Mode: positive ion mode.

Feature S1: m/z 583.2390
143.0847:16 201.1284:30[C14H17O+] 261.1464:8 283.1316:9 343.1538:13[C18H24NaO5+] 403.1721:25[C20H28NaO7+ (C6H12O6 lost)] 463.1934:40 464.1967:13 523.2184:79 524.2210:25 525.2189:7 580.3494:12 581.3599:10 583.2399:100[C26H40NaO13+ precursor]
Identity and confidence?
Best ion formula, uncertain: C26H40NaO13+. Confidence 0.58. RT 5.1 min.

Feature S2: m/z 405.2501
83.0871:15[C6H11+] 97.1022:59[C7H13+] 107.0860:34[C8H11+] 109.1019:23[C8H13+] 125.0963:90[C8H13O+] 149.0619:17[C9H9O2+] 153.0913:21[C9H13O2+] 171.1023:43[C9H15O3+] 189.1126:97[C9H17O4+] 217.1445:69[C11H21O4+ (C9H16O4 lost)] 227.1291:59[C12H19O4+ (C8H18O4 lost)] 245.1386:100[C12H21O5+ (C8H16O3 lost)] 369.2290:22[C20H33O6+ (2 H2O lost)] 387.2414:56[C20H35O7+ (H2O lost)]
Annotation?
Best ion formula, uncertain: C20H37O8+. RT 4.7 min.

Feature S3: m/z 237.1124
95.0504:6[C6H7O+ (C7H10O3 lost)] 105.0341:100[C7H5O+ (C6H12O3 lost)] 106.0472:4 149.0136:4 163.0762:23[C10H11O2+ (C3H6O2 lost)] 171.0327:5 189.0440:5 193.0376:3 209.0478:3 215.0272:4 227.0607:7
Annotation?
Likely formula C13H16O4 ([M+H]+, ion C13H17O4+). Confidence 0.89. RT 4.8 min.

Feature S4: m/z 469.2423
125.0957:8 197.0119:7 233.0794:16 259.1000:5[C8H19O9+] 261.1101:100[C13H18NaO4+] 262.1127:16 287.1460:6[C12H24NaO6+ (C10H14O3 lost)] 467.2316:12 469.2425:15[C22H38NaO9+ precursor]
What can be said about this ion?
Best ion formula, uncertain: C22H38NaO9+. RT 5.1 min.

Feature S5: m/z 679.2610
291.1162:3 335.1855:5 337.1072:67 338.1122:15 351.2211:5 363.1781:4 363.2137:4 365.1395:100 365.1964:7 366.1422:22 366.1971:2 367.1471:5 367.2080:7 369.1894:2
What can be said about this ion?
Tentative formulas, best first: C33H43O15+ (95% of fragment height). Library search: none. RT 4.4 min.

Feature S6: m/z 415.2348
83.0870:19[C6H11+] 97.1019:47[C7H13+] 107.0865:24[C8H11+] 125.0598:10[C7H9O2+] 125.0974:100[C8H13O+] 126.0986:9 135.0824:9[C9H11O+] 149.0601:9[C9H9O2+] 153.0905:10[C9H13O2+] 171.1009:47[C9H15O3+] 189.1127:57[C9H17O4+] 227.1285:61[C12H19O4+ (C9H16O4 lost)] 397.2212:8[C21H33O7+ (H2O lost)] 415.2307:38[C21H35O8+ precursor]
What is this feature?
Best ion formula, uncertain: C21H35O8+. Confidence 0.67. RT 4.9 min.

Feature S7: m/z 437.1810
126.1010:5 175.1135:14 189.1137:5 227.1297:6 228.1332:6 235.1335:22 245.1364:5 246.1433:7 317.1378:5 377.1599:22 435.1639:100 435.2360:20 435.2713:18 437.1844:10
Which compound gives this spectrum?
Likely formula C20H30O9 ([M+Na]+, ion C20H30NaO9+). RT 4.8 min.

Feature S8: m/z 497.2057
117.0683:3 133.1003:2 175.1115:5 259.0950:93 260.0970:15 261.1106:100 262.1144:14 317.1334:3 377.1609:8 437.1788:10[C20H30NaO9+ (C2H4O2 lost)] 438.1782:3 495.2920:2 497.2018:11[C22H34NaO11+ precursor]
Best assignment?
Likely formula C22H34O11 ([M+Na]+, ion C22H34NaO11+). A better scan would help confirm this. Confidence 0.83. RT 4.8 min.

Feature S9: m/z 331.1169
95.0872:3 105.0340:36[C7H5O+] 133.1048:3 149.0604:100[C9H9O2+ (C7H11NaO4 lost)] 150.0639:10 177.0896:6 197.0061:4 215.0249:4 243.0639:3 331.1139:11[C16H20NaO6+ precursor]
Which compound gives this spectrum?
Likely formula C16H20O6 ([M+Na]+, ion C16H20NaO6+). Confidence 0.83. RT 4.8 min.
Structure candidates for C16H20O6 [M+Na]+, most likely first: 2-[2-(2-prop-2-enoyloxyethoxy)ethoxy]ethyl benzoate, C=CC(=O)OCCOCCOCCOC(=O)c1ccccc1: 9% | CCOC(=O)CC1(C2(c3ccccc3)OCCO2)OCCO1: 8% | something else: 83%

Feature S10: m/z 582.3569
80.0566:20 89.0612:80 102.0689:21 124.0812:35 133.0871:100 144.0783:19 155.1011:14 177.1138:36 181.0495:12[C9H9O4+] 267.1606:45[C15H23O4+] 337.1085:42 579.3229:40 579.8264:27 580.3198:17
What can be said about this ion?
Best ion formula, uncertain: C38H48NO4+. This ion alone may not settle the call. Confidence 0.67. RT 4.1 min.

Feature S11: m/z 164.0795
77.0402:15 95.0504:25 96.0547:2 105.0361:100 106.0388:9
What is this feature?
Ion formula C10H11O2+; adduct and structure open. What was isolated is the M+1 isotope of that ion. RT 4.5 min.

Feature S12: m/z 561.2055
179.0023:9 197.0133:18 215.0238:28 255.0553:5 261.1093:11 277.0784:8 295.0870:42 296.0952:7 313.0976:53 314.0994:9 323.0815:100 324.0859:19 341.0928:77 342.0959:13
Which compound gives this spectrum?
Tentative formulas, best first: C27H33N2O11+ (96% of fragment height). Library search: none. RT 4.6 min.

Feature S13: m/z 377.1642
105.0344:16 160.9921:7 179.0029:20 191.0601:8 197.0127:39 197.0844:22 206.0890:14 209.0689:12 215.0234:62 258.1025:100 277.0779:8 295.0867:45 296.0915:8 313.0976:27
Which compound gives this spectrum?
Tentative formulas, best first: C18H25N4O3S+ (97% of fragment height). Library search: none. RT 4.6 min.

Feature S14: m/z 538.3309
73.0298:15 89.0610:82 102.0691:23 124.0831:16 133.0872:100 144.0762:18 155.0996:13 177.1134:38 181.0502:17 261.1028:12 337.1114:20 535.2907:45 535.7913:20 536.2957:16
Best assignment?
By mass alone: 89.0610 C4H9O2+, 73.0298 C3H5O2+. Commonly read as 89.0610 (polyethylene glycol unit), though other structures fit. Formula: undetermined. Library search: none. RT 4.0 min.

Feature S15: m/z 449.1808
125.0954:3 149.0596:4[C9H9O2+] 215.0216:3[C8H7O7+] 227.1298:4[C12H19O4+] 233.0726:4 241.1473:3 259.1594:4 261.1042:3 333.0957:33[C15H18NaO7+ (C6H12O2 lost)] 334.0951:3 429.2566:3 447.2426:7 447.2804:9 449.1787:100[C21H30NaO9+ precursor]
Which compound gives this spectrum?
Best ion formula, uncertain: C21H30NaO9+. A better scan would help confirm this. Confidence 0.88. RT 5.0 min.

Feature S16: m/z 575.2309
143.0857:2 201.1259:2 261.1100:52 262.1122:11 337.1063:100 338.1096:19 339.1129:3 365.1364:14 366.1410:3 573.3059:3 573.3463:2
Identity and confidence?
Likely formula C31H36O9 ([M+Na]+, ion C31H36NaO9+). A better scan would help confirm this. Confidence 0.71. RT 5.0 min.

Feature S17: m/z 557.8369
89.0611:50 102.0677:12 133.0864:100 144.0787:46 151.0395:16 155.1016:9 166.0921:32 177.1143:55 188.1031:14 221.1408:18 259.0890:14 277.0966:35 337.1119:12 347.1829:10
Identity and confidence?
By mass alone: 89.0611 C4H9O2+. Commonly read as 89.0611 (polyethylene glycol unit), though other structures fit. Formula: undetermined. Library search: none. RT 4.0 min.

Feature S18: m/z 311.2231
93.0712:7[C7H9+] 105.0342:59[C7H5O+] 123.0826:7 125.0613:6[C7H9O2+ (C11H22O2 lost)] 149.0611:100[C9H9O2+ (C9H22O2 lost)] 166.0626:5 215.0234:11 309.1676:5
Identity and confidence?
Ion formula C18H31O4+; adduct and structure open. A better scan would help confirm this. Confidence 0.93. RT 4.4 min.

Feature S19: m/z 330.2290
105.0343:24[C7H5O+] 121.1002:2 125.0602:7[C7H9O2+] 127.1123:5[C8H15O+] 145.1004:2 149.0604:100[C9H9O2+ (C8H23NO3 lost)] 149.0976:4 150.0634:7 155.1093:3 163.1131:5[C11H15O+ (C6H17NO4 lost)] 181.1235:3 191.1094:4 209.1169:19 215.0243:2
Identity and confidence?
Likely formula C17H28O5 ([M+NH4]+, ion C17H32NO5+). A better scan would help confirm this. Confidence 0.76. RT 4.3 min.

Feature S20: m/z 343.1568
95.0884:7 99.0803:6[C6H11O+] 105.0346:100[C7H5O+] 106.0378:8 133.1010:6[C10H13+] 149.0957:8[C10H13O+ (C10H10O4 lost)] 151.1113:6[C10H15O+ (C10H8O4 lost)] 163.0764:96[C10H11O2+ (C10H12O3 lost)] 164.0793:11 193.1596:10 197.0080:5 211.1685:6 215.0218:6 275.2038:6
Which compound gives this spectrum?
Tentatively Di(propylene glycol) dibenzoate, CC(COCC(C)OC(=O)c1ccccc1)OC(=O)c1ccccc1 (C20H22O5, [M+H]+). Confidence 0.58. RT 4.3 min.
Structure candidates for C20H22O5 [M+H]+, most likely first: Di(propylene glycol) dibenzoate, CC(COCC(C)OC(=O)c1ccccc1)OC(=O)c1ccccc1: 58% | 2-(2-benzoyloxypropoxy)propyl benzoate, CC(COC(=O)c1ccccc1)OCC(C)OC(=O)c1ccccc1: 11% | 3-(3-benzoyloxypropoxy)propyl benzoate, O=C(OCCCOCCCOC(=O)c1ccccc1)c1ccccc1: 10% | 2-(1-benzoyloxypropan-2-yloxy)propyl benzoate, CC(COC(=O)c1ccccc1)OC(C)COC(=O)c1ccccc1: 9% | something else: 12%

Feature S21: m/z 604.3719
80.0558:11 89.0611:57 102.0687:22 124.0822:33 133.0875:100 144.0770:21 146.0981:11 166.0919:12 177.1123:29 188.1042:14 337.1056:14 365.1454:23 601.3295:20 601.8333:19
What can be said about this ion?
By mass alone: 89.0611 C4H9O2+. Commonly read as 89.0611 (polyethylene glycol unit), though other structures fit. Formula: undetermined. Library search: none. RT 4.1 min.

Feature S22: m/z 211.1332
77.0420:8 81.0345:6[C5H5O+ (C7H14O2 lost)] 81.0706:3 95.0500:13[C6H7O+ (C6H12O2 lost)] 105.0064:3 105.0345:100[C7H5O+ (C5H14O2 lost)] 105.0696:4[C8H9+ (C4H10O3 lost)] 106.0381:12 129.0705:4 149.0601:59[C9H9O2+ (C3H10O lost)]
Best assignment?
Likely formula C12H18O3 ([M+H]+, ion C12H19O3+). Confidence 0.85. RT 5.0 min.

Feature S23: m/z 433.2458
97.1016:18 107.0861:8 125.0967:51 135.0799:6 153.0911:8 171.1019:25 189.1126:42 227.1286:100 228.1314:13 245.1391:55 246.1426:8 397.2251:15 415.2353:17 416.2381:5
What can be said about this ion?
Likely magnesium adduct ion: MgC18H39N3O5S+. Confidence 0.54. RT 4.9 min.

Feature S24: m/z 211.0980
77.0416:5 91.0548:2 95.0515:11 105.0352:100[C7H5O+ benzoyl] 106.0432:3 149.0602:64[C9H9O2+ (C2H6O2 lost)] 150.0651:6
Which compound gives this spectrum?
Likely 2-(2-Hydroxyethoxy)ethyl benzoate, O=C(OCCOCCO)c1ccccc1 (C11H14O4, [M+H]+). Class: Benzene and substituted derivatives. Confidence 0.75. RT 4.1 min.
Structure candidates for C11H14O4 [M+H]+, most likely first: 2-(2-Hydroxyethoxy)ethyl benzoate, O=C(OCCOCCO)c1ccccc1: 75% | something else: 25%

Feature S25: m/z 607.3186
247.0872:4[C16H11N2O+] 261.1115:8 269.1064:7 287.1191:6[C19H15N2O+] 351.1872:12 365.1381:6 366.1421:15 367.1461:4 367.2123:4 369.1978:39[C25H25N2O+] 370.2004:8 387.2074:100 388.2113:24 607.3195:6[C33H43N4O7+ precursor]
What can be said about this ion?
Best ion formula, uncertain: C33H43N4O7+. A better scan would help confirm this. Confidence 0.50. RT 4.7 min.

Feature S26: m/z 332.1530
105.0346:20[C7H5O+ benzoyl] 106.0377:2 125.0613:3 127.1151:2 149.0605:100[C9H9O2+ (C9H13NO3 lost)] 150.0634:10 163.1095:2 209.1166:7[C12H17O3+ (C6H5NO2 lost)] 210.1205:2 215.0231:3
Identity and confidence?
Likely Diethylene glycol dibenzoate, O=C(OCCOCCOC(=O)c1ccccc1)c1ccccc1 (C18H18O5, [M+NH4]+). A better scan would help confirm this. Confidence 0.82. RT 4.3 min.
Structure candidates for C18H18O5 [M+NH4]+, most likely first: Diethylene glycol dibenzoate, O=C(OCCOCCOC(=O)c1ccccc1)c1ccccc1: 82% | something else: 18%

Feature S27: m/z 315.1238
105.0344:33[C7H5O+] 106.0369:4 149.0600:100[C9H9O2+ (C9H10O3 lost)] 150.0636:10 215.0251:2
Identity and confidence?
Tentatively Diethylene glycol dibenzoate, O=C(OCCOCCOC(=O)c1ccccc1)c1ccccc1 (C18H18O5, [M+H]+). Confidence 0.56. RT 4.8 min.
Structure candidates for C18H18O5 [M+H]+, most likely first: Diethylene glycol dibenzoate, O=C(OCCOCCOC(=O)c1ccccc1)c1ccccc1: 56% | something else: 44%

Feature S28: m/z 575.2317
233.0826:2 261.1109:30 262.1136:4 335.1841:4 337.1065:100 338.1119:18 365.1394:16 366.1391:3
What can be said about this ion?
Best ion formula, uncertain: C31H36NaO9+. Confidence 0.60. RT 4.5 min.

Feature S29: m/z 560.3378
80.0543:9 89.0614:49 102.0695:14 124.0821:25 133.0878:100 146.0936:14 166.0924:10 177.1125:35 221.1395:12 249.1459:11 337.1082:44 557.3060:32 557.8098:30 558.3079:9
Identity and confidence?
By mass alone: 89.0614 C4H9O2+. Commonly read as 89.0614 (polyethylene glycol unit), though other structures fit. Formula: undetermined. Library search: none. RT 4.0 min.

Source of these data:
Sample origin: Homo sapiens
Mass spectrometer: maXis
Preparation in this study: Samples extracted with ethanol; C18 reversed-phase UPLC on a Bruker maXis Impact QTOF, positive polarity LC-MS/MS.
Clinical group: healthy late preterm infant
Material: skin swab
Method: C18 RP-UPLC maXis Impact positive mode
